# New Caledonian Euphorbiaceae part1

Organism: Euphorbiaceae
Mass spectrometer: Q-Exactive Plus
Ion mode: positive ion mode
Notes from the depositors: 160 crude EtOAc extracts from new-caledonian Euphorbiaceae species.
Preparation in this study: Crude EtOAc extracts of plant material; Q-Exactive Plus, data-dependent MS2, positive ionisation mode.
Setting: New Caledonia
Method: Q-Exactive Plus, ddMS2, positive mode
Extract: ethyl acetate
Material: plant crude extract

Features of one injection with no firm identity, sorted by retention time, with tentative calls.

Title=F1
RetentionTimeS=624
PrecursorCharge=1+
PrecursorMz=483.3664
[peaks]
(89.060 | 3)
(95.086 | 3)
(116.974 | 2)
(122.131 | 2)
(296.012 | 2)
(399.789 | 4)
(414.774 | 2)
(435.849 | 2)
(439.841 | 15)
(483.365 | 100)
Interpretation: Low-mass fragments fit 95.086 C7H11+, 89.060 C4H9O2+. Commonly read as 89.060 (polyethylene glycol unit), though other structures fit.

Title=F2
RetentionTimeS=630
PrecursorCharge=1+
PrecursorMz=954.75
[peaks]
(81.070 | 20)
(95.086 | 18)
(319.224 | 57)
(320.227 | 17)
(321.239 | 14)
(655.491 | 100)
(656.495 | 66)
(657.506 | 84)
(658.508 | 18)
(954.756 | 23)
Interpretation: Low-mass fragments fit 95.086 C7H11+, 81.070 C6H9+.

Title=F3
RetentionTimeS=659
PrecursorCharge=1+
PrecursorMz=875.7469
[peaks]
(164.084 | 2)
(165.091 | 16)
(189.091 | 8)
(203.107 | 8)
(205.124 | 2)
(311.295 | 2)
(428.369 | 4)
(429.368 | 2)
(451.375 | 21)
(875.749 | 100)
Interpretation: Unknown.
